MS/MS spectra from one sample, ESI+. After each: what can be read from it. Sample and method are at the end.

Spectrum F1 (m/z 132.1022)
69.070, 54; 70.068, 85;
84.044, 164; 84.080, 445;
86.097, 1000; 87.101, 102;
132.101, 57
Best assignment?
Likely formula C6H13NO2 ([M+H]+, ion C6H14NO2+). Class: Carboxylic acids and derivatives. Estimated probability 0.80. Observed at 0.3 min.
Fragment ions: m/z 132.101 C6H14NO2+ (precursor); m/z 86.097 C5H12N+ loss of CH2O2; m/z 84.080 C5H10N+ loss of CH4O2; m/z 84.044 C4H6NO+ loss of C2H8O; m/z 69.070 C5H9+ loss of CH5NO2

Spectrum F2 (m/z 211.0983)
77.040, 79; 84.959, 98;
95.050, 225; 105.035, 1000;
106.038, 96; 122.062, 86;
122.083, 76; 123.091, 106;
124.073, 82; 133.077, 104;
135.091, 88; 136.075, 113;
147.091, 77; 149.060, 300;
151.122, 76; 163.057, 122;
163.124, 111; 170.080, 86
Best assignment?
Likely formula C11H14O4 ([M+H]+, ion C11H15O4+). This scan alone may not settle the call. Estimated probability 0.80. Observed at 0.6 min.
Candidates for C11H14O4 [M+H]+, with the chance of each: 2-(2-Hydroxyethoxy)ethyl benzoate, O=C(OCCOCCO)c1ccccc1 28%; 2-(methoxymethoxy)ethyl benzoate, COCOCCOC(=O)c1ccccc1 21%; not listed 51%
Fragment ions: m/z 149.060 C9H9O2+ loss of C2H6O2; m/z 105.035 C7H5O+; m/z 95.050 C6H7O+; m/z 77.040 C6H5+

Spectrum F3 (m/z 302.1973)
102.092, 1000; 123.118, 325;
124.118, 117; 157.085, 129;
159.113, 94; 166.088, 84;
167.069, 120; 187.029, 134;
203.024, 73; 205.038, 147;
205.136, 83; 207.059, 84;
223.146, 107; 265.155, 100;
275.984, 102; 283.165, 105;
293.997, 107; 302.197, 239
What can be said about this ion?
Best ion formula, uncertain: C15H28NO5+. This scan alone may not settle the call. Estimated probability 0.74. Observed at 0.7 min.
Fragment ions: m/z 302.197 C15H28NO5+ (precursor); m/z 166.088 C9H12NO2+; m/z 157.085 C8H13O3+; m/z 123.118 C9H15+; m/z 102.092 C5H12NO+

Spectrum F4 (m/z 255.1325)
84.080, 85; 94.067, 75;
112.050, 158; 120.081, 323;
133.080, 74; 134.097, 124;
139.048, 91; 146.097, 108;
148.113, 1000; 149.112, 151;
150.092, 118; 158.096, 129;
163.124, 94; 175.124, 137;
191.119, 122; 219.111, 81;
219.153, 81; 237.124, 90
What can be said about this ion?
Best ion formula, uncertain: C12H19N2O4+. This scan alone may not settle the call. Estimated probability 0.76. Observed at 0.7 min.
Candidates for C12H18N2O4 [M+H]+, with the chance of each: pyrraline, NC(CCCCn1c(C=O)ccc1CO)C(=O)O 11%; not listed 89%
Fragment ions: m/z 237.124 C12H17N2O3+ loss of H2O; m/z 219.111 C12H15N2O2+ loss of 2 H2O; m/z 191.119 C11H15N2O+ loss of CH2O2 + H2O; m/z 175.124 C11H15N2+ loss of CH4O4; m/z 163.124 C10H15N2+ loss of C2H4O4; m/z 158.096 C11H12N+ loss of CH7NO4; m/z 150.092 C9H12NO+; m/z 148.113 C10H14N+; m/z 146.097 C10H12N+; m/z 134.097 C9H12N+; m/z 120.081 C8H10N+; m/z 84.080 C5H10N+

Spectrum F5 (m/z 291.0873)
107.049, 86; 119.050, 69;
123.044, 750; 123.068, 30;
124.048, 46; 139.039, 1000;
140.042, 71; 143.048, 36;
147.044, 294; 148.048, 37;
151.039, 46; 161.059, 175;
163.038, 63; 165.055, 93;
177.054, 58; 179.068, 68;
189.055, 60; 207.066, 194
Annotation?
[M+H]+ of C15H14O6, probably epicatechin, Oc1cc(O)c2c(c1)OC(c1ccc(O)c(O)c1)C(O)C2. Class: Flavonoids. Estimated probability 0.81. Observed at 1.5 min.
Candidates for C15H14O6 [M+H]+, with the chance of each: epicatechin, Oc1cc(O)c2c(c1)OC(c1ccc(O)c(O)c1)C(O)C2 81%; not listed 19%
Fragment ions: m/z 207.066 C11H11O4+ loss of C4H4O2; m/z 189.055 C11H9O3+; m/z 177.054 C10H9O3+; m/z 165.055 C9H9O3+; m/z 163.038 C9H7O3+; m/z 161.059 C10H9O2+; m/z 151.039 C8H7O3+; m/z 147.044 C9H7O2+; m/z 139.039 C7H7O3+; m/z 123.044 C7H7O2+; m/z 119.050 C8H7O+; m/z 107.049 C7H7O+ hydroxybenzyl

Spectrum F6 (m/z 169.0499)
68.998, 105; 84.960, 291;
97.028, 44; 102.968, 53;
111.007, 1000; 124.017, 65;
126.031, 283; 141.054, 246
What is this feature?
Tentatively 2,6-Dimethoxyquinone, COC1=CC(=O)C=C(OC)C1=O (C8H8O4, [M+H]+). Class: Organooxygen compounds. Estimated probability 0.60. Observed at 1.7 min.
Candidates for C8H8O4 [M+H]+, with the chance of each: 2,6-Dimethoxyquinone, COC1=CC(=O)C=C(OC)C1=O 60%; 2,5-Dimethoxy-1,4-benzoquinone, COC1=CC(=O)C(OC)=CC1=O 14%; 4,5-dimethoxycyclohexa-3,5-diene-1,2-dione, COC1=CC(=O)C(=O)C=C1OC 5%; 3,5-dimethoxycyclohexa-3,5-diene-1,2-dione, COC1=CC(=O)C(=O)C(OC)=C1 4%; not listed 17%
Fragment ions: m/z 141.054 C7H9O3+ loss of CO; m/z 111.007 C5H3O3+ loss of C3H6O; m/z 97.028 C5H5O2+ loss of C3H4O2; m/z 68.998 C3HO2+

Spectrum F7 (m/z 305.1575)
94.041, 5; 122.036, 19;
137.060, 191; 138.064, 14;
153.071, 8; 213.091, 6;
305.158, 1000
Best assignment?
[M+Na]+ of C12H26O7, probably Hexaethylene glycol, OCCOCCOCCOCCOCCOCCO. This ion alone may not settle the call. Estimated probability 0.70. Observed at 2.0 min.
Fragment ions: m/z 305.158 C12H26NaO7+ (precursor); m/z 137.060 C8H9O2+

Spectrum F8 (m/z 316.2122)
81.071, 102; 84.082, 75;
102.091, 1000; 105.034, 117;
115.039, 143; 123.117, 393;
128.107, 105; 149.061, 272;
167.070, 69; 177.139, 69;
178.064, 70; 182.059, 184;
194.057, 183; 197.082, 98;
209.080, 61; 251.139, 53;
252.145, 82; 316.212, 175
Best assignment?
Likely formula C16H29NO5 ([M+H]+, ion C16H30NO5+). Estimated probability 0.84. Observed at 2.3 min.
Candidates for C16H29NO5 [M+H]+, with the chance of each: COC(=O)CCC(=O)OCCN1C(C)(C)CC(O)CC1(C)C 21%; COC(=O)CCC(=O)OC1CC(C)(C)N(CCO)C(C)(C)C1 (in silico) 6%; not listed 73%
Fragment ions: m/z 316.212 C16H30NO5+ (precursor); m/z 167.070 C9H11O3+; m/z 149.061 C9H9O2+; m/z 128.107 C7H14NO+; m/z 123.117 C9H15+; m/z 115.039 C5H7O3+; m/z 105.034 C7H5O+; m/z 102.091 C5H12NO+; m/z 84.082 C5H10N+; m/z 81.071 C6H9+

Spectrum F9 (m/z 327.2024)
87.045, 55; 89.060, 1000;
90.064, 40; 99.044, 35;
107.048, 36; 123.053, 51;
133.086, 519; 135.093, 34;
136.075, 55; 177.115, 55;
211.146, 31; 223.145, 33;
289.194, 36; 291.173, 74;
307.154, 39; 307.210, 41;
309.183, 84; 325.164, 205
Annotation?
Tentatively heptaethylene glycol, OCCOCCOCCOCCOCCOCCOCCO (C14H30O8, [M+H]+). This scan alone may not settle the call. Estimated probability 0.67. Observed at 2.6 min.
Candidates for C14H30O8 [M+H]+, with the chance of each: heptaethylene glycol, OCCOCCOCCOCCOCCOCCOCCO 67%; not listed 33%
Fragment ions: m/z 133.086 C6H13O3+; m/z 89.060 C4H9O2+; m/z 87.045 C4H7O2+

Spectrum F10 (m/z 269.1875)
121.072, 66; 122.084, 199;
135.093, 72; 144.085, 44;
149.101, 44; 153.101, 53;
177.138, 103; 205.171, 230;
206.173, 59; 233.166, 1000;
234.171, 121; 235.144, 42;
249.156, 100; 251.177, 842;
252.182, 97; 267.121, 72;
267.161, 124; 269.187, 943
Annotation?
Best ion formula, uncertain: C14H25N2O3+. Estimated probability 0.60. Observed at 2.7 min.
Fragment ions: m/z 269.187 C14H25N2O3+ (precursor); m/z 251.177 C14H23N2O2+ loss of H2O; m/z 235.144 C13H19N2O2+ loss of CH6O; m/z 233.166 C14H21N2O+ loss of 2 H2O; m/z 205.171 C13H21N2+ loss of CH2O2 + H2O; m/z 177.138 C11H17N2+ loss of C3H8O3; m/z 153.101 C8H13N2O+; m/z 135.093 C8H11N2+

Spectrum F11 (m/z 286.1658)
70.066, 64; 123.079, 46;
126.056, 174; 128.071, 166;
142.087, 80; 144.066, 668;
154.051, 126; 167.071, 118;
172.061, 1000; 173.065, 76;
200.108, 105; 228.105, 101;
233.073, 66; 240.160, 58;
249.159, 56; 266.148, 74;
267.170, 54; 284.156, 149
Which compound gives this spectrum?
Likely formula C14H23NO5 ([M+H]+, ion C14H24NO5+). Class: Carboxylic acids and derivatives. Estimated probability 0.90. Observed at 2.8 min.
Fragment ions: m/z 240.160 C13H22NO3+ loss of CH2O2; m/z 200.108 C13H14NO+ loss of CH10O4; m/z 172.061 C7H10NO4+; m/z 167.071 C9H11O3+; m/z 154.051 C7H8NO3+; m/z 144.066 C6H10NO3+; m/z 142.087 C7H12NO2+; m/z 128.071 C6H10NO2+; m/z 126.056 C6H8NO2+; m/z 123.079 C8H11O+; m/z 70.066 C4H8N+

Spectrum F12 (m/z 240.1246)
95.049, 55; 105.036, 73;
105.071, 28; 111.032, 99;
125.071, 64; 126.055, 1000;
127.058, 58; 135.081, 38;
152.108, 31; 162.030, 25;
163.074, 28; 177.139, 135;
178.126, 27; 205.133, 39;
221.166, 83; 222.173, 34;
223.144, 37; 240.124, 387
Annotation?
Likely formula C12H17NO4 ([M+H]+, ion C12H18NO4+). Estimated probability 0.71. Observed at 2.8 min.
Fragment ions: m/z 240.124 C12H18NO4+ (precursor); m/z 126.055 C6H8NO2+; m/z 95.049 C6H7O+

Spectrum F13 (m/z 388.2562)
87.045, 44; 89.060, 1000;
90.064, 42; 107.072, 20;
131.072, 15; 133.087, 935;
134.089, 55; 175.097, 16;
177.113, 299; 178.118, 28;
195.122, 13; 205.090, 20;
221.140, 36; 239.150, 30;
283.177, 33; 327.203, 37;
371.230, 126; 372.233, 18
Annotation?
[M+NH4]+ of C16H34O9, probably Octaethylene glycol, OCCOCCOCCOCCOCCOCCOCCOCCO. Class: Organooxygen compounds. Estimated probability 0.89. Observed at 2.8 min.
Candidates for C16H34O9 [M+NH4]+, with the chance of each: Octaethylene glycol, OCCOCCOCCOCCOCCOCCOCCOCCO 89%; not listed 11%
Fragment ions: m/z 371.230 C16H35O9+ loss of NH3; m/z 177.113 C8H17O4+ from *CCOCCOCCOCCO; m/z 133.087 C6H13O3+ from *CCOCCOCCO; m/z 89.060 C4H9O2+ from *CCOCCO; m/z 87.045 C4H7O2+

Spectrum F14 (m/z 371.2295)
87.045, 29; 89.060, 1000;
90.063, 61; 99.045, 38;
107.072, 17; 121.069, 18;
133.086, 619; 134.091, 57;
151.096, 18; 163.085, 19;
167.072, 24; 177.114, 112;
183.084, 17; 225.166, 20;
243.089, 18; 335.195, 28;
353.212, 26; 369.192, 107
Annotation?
[M+H]+ of C16H34O9, probably Octaethylene glycol, OCCOCCOCCOCCOCCOCCOCCOCCO. Class: Organooxygen compounds. Estimated probability 0.89. Observed at 2.8 min.
Candidates for C16H34O9 [M+H]+, with the chance of each: Octaethylene glycol, OCCOCCOCCOCCOCCOCCOCCOCCO 89%; not listed 11%
Fragment ions: m/z 177.114 C8H17O4+ from *CCOCCOCCOCCO; m/z 133.086 C6H13O3+ from *CCOCCOCCO; m/z 89.060 C4H9O2+ from *CCOCCO

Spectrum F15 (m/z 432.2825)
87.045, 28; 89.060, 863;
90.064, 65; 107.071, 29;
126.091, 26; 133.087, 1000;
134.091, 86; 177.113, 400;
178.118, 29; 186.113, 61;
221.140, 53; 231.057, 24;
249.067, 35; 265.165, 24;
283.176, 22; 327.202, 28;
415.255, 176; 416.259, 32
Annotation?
[M+NH4]+ of C18H38O10, probably Nonaethylene glycol, OCCOCCOCCOCCOCCOCCOCCOCCOCCO. Class: Organooxygen compounds. Estimated probability 0.86. Observed at 3.0 min.
Candidates for C18H38O10 [M+NH4]+, with the chance of each: Nonaethylene glycol, OCCOCCOCCOCCOCCOCCOCCOCCOCCO 86%; not listed 14%
Fragment ions: m/z 415.255 C18H39O10+ loss of NH3; m/z 221.140 C10H21O5+ from *CCOCCOCCOCCOCCO; m/z 186.113 C9H16NO3+; m/z 177.113 C8H17O4+ from *CCOCCOCCOCCO; m/z 133.087 C6H13O3+ from *CCOCCOCCO; m/z 89.060 C4H9O2+ from *CCOCCO

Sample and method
Organism: Homo sapiens
Mass spectrometer: impact
Method: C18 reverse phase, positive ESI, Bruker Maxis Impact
Clinical group: type 1 diabetes
Extract: methanol-water (1:1)
Material: feces
Dataset: SEED Grants - - Fecal
